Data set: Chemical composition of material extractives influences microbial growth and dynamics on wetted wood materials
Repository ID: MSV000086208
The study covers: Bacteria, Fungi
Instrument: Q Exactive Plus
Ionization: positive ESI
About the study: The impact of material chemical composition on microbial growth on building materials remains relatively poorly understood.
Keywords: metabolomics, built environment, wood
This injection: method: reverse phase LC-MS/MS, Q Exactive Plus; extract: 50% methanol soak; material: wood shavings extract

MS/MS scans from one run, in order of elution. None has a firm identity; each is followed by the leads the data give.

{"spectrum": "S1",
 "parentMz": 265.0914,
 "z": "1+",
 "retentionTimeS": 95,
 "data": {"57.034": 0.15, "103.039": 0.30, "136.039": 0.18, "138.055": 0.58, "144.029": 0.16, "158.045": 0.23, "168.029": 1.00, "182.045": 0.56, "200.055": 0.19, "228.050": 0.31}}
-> Composition C10H17O8+; not identified further. A better scan would help confirm this. Some main peaks are unassigned, so the spectrum may be mixed.

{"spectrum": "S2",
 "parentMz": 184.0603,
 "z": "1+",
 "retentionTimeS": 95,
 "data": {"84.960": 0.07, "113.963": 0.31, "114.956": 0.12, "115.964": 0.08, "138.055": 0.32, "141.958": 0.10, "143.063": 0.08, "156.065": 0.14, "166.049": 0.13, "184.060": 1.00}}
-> Ion C8H10NO4+, likely [M+H]+ of C8H9NO4; structure open.

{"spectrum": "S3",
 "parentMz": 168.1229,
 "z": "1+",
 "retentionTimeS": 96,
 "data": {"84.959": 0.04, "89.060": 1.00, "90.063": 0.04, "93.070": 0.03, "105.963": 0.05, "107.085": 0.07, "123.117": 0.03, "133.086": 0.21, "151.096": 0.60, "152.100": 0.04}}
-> [M+NH4]+ of C6H14O4, probably Triethylene glycol, OCCOCCOCCO. Likely class: Organooxygen compounds. A better scan would help confirm this.
Chance of each structure for C6H14O4 [M+NH4]+: Triethylene glycol, OCCOCCOCCO 76%; other 24%
Fragment ions: 89.060 C4H9O2+ (*CCOCCO); 133.086 C6H13O3+ loss of H2O + NH3; 151.096 C6H15O4+ loss of NH3

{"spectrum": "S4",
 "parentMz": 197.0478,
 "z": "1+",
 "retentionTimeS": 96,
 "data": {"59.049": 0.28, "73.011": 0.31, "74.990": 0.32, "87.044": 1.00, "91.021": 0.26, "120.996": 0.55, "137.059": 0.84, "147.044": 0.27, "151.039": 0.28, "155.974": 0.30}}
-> Ion C6H13O5S+, likely [M+H]+ of C6H12O5S; structure open.
Chance of each structure for C6H12O5S [M+H]+: 1-Thio-glucose, OCC1OC(S)C(O)C(O)C1O 11%; other 89%
Fragment ions: 59.049 C3H7O+; 73.011 C3H5S+; 74.990 C2H3OS+; 87.044 C4H7O2+; 91.021 C3H7OS+; 120.996 C3H5O3S+ loss of C3H8O2

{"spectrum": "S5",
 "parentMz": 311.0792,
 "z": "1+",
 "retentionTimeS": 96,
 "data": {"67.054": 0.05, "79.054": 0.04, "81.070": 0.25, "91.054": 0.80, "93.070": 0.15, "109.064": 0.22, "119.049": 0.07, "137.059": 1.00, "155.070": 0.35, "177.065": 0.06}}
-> By mass alone: 93.070 C7H9+, 91.054 C7H7+, 81.070 C6H9+. Candidate ion formulas, none certain: C14H16ClN2O4+ (score 0.22, explains 91%). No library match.

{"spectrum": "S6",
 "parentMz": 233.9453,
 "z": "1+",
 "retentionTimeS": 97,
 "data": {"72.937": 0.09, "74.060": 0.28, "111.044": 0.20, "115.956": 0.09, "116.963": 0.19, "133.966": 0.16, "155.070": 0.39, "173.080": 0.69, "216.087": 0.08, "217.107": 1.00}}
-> No confident formula. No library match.

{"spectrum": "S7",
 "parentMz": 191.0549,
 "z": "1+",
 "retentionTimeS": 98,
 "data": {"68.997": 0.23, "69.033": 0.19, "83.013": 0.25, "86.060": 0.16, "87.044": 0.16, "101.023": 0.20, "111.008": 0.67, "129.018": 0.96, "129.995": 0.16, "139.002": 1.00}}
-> Ion C7H11O6+, likely [M+H]+ of C7H10O6; structure open.
Chance of each structure for C7H10O6 [M+H]+: 2-O-methylascorbic acid, COC1=C(O)C(C(O)CO)OC1=O 10%; 2-[2-(carboxymethyl)-1,3-dioxolan-2-yl]acetic acid, O=C(O)CC1(CC(=O)O)OCCO1 4%; other 86%
Fragment ions: 68.997 C3HO2+; 69.033 C4H5O+; 83.013 C4H3O2+; 87.044 C4H7O2+; 101.023 C4H5O3+ loss of C3H6O3; 111.008 C5H3O3+ loss of C2H8O3; 129.018 C5H5O4+ loss of C2H6O2

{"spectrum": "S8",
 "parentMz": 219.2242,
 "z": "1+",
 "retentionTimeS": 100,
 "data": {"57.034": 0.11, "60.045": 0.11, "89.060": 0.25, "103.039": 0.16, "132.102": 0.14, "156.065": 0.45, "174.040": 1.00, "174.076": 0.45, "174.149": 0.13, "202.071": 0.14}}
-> No confident formula. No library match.

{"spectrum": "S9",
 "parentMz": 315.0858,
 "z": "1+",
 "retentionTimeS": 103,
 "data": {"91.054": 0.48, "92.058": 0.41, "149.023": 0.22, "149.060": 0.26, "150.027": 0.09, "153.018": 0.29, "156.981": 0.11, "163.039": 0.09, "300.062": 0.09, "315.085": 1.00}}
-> Ion formula probably C17H15O6+.
Chance of each structure for C17H14O6 [M+H]+: CC(=O)OC1C(=O)c2c(O)cc(O)cc2OC1c1ccccc1 16%; Cc1cc(-c2oc3cc(O)cc(O)c3c(=O)c2O)cc(C)c1O 7%; Cc1cc(-c2oc3cc(O)cc(O)c3c(=O)c2O)cc(O)c1C 6%; other 71%
Fragment ions: 91.054 C7H7+; 149.023 C8H5O3+; 149.060 C9H9O2+; 153.018 C7H5O4+; 163.039 C9H7O3+; 300.062 C16H12O6+•; 315.085 C17H15O6+ (precursor)

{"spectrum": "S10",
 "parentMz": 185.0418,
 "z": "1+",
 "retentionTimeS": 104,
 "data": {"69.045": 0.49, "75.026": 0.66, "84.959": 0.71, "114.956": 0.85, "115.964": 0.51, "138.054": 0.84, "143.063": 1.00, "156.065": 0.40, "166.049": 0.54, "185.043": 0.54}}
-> By mass alone: 69.045 C3H5N2+. No confident formula. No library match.

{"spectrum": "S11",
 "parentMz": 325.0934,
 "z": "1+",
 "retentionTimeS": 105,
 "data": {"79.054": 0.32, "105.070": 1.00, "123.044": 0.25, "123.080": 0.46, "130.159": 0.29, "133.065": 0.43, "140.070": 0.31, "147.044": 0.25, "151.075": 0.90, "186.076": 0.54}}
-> By mass alone: 140.070 C7H10NO2+, 105.070 C8H9+, 79.054 C6H7+. No confident formula. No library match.

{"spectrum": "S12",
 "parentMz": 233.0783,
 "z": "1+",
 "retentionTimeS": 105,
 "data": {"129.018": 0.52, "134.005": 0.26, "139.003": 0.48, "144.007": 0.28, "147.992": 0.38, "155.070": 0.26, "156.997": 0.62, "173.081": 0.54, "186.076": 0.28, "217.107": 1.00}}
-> By mass alone: 155.070 C8H11O3+, 129.018 C5H5O4+. No confident formula. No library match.

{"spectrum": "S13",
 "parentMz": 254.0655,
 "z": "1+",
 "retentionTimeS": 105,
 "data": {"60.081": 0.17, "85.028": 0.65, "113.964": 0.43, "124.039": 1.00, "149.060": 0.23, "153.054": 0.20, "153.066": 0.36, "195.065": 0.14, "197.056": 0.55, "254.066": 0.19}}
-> By mass alone: 85.028 C4H5O2+, 60.081 C3H10N+. No confident formula. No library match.

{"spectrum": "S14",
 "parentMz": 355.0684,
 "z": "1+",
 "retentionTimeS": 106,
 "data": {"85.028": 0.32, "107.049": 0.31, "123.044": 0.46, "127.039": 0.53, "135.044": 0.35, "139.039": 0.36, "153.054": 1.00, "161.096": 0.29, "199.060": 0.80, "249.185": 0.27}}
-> Likely siloxane background ion. A better scan would help confirm this.

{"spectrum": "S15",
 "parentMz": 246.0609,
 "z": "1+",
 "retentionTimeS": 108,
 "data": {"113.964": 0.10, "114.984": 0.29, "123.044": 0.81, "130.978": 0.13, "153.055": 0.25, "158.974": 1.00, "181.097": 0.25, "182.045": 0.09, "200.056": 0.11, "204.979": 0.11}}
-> Neutral losses: CH2O2 to 200.056. No confident formula. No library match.

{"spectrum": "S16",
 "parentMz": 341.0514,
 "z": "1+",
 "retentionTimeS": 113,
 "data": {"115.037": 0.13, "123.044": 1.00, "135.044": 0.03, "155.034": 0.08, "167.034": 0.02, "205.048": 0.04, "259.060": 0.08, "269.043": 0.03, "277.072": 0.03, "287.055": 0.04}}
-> Tentatively O=S(=O)(O)CC1OC(OCC(O)CO)C(O)C(O)C1O or a related isomer (C9H18O10S, [M+Na]+). Likely class: Glycerolipids. Another ion of the same compound would help confirm this.
Fragment ions: 115.037 C3H8NaO3+; 123.044 C7H7O2+; 155.034 C7H7O4+

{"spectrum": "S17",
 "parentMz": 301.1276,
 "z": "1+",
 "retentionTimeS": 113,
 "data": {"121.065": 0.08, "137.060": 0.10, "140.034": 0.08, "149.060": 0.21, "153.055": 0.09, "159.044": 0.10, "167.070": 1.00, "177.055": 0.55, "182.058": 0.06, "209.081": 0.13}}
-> Ion formula probably C14H21O7+. A better scan would help confirm this.
Fragment ions: 121.065 C8H9O+; 137.060 C8H9O2+; 149.060 C9H9O2+; 153.055 C8H9O3+; 159.044 C10H7O2+; 167.070 C9H11O3+; 209.081 C11H13O4+ loss of C3H8O3

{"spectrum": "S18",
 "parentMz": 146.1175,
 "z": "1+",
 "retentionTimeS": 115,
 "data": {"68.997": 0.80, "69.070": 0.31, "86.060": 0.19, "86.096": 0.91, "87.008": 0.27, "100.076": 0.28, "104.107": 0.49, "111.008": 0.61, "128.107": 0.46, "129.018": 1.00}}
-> Composition C7H16NO2+; not identified further.

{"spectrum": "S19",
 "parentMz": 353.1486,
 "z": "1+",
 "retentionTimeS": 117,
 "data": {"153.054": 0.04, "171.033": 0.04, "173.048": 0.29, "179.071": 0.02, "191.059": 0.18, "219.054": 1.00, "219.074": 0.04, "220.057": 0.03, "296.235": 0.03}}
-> Candidate ion formulas, none certain: C12H25N4O6S+ (score 0.13, explains 95%). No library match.

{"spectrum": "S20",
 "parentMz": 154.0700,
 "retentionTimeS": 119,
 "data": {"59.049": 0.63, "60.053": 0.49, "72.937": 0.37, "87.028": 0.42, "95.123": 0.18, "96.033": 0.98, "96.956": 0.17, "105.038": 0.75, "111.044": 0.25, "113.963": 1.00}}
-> No confident formula. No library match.

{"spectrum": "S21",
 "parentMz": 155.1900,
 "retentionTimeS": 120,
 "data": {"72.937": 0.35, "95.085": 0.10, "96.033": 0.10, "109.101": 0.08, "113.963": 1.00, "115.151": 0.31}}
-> No confident formula. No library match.

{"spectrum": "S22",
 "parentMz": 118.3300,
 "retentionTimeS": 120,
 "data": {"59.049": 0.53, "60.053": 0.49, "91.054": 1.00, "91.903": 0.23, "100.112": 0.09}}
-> No confident formula. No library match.

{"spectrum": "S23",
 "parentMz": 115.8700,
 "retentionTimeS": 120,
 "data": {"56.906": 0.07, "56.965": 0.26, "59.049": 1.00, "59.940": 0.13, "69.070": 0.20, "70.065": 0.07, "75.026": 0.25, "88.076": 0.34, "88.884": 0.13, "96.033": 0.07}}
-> No confident formula. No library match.

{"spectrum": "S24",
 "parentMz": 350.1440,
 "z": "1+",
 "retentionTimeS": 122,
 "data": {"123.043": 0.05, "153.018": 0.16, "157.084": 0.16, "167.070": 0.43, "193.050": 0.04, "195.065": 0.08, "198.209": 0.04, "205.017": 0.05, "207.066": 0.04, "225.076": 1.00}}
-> Ion formula probably C14H24NO9+.
Fragment ions: 123.043 C7H7O2+; 153.018 C7H5O4+; 167.070 C9H11O3+; 225.076 C11H13O5+

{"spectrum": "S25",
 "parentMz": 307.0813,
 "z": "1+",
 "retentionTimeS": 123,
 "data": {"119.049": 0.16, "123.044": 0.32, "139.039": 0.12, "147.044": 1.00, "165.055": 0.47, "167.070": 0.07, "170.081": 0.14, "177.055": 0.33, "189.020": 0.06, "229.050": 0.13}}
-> Ion C15H15O7+, likely [M+H]+ of C15H14O7; structure open.
Fragment ions: 119.049 C8H7O+; 123.044 C7H7O2+; 139.039 C7H7O3+; 147.044 C9H7O2+; 165.055 C9H9O3+; 167.070 C9H11O3+; 177.055 C10H9O3+; 229.050 C13H9O4+ loss of C2H6O3

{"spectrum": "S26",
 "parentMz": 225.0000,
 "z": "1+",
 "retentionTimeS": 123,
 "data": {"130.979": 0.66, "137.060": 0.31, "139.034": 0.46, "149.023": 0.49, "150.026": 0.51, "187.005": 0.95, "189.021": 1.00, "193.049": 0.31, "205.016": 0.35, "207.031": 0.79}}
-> Ion formula probably C7H6NaO7+. Another ion of the same compound would help confirm this. Some main peaks are unassigned, so the spectrum may be mixed.

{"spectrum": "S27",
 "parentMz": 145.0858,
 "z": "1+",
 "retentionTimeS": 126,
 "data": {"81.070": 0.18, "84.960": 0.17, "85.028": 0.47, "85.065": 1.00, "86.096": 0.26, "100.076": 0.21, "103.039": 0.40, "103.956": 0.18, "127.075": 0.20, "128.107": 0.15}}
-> Neutral losses: H2O to 127.075, C3H6 to 103.039, C2H4O2 to 85.065, CH2O2 + H2O to 81.070. By mass alone: 127.075 C7H11O2+, 103.039 C4H7O3+, 100.076 C5H10NO+, 85.065 C5H9O+, 85.028 C4H5O2+, 81.070 C6H9+. No confident formula. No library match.

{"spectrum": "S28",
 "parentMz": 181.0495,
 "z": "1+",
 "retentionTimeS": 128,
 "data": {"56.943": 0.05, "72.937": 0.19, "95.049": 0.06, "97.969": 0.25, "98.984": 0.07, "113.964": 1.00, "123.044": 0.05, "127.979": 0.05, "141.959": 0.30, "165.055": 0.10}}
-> Composition C9H9O4+; not identified further. A better scan would help confirm this. Some main peaks are unassigned, so the spectrum may be mixed.

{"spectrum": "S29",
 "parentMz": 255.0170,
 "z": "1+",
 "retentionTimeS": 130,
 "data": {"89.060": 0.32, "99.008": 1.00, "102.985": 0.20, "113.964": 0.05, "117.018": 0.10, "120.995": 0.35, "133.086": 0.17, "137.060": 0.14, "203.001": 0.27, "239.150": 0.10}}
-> By mass alone: 99.008 C4H3O3+, 89.060 C4H9O2+. Candidate ion formulas, none certain: C7H11O8S+ (score 0.10, explains 72%). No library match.

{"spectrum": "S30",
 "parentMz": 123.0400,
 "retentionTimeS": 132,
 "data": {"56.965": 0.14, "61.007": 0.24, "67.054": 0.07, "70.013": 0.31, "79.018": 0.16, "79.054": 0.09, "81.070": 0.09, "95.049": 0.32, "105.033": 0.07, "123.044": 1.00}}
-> By mass alone: 67.054 C5H7+. No confident formula. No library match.
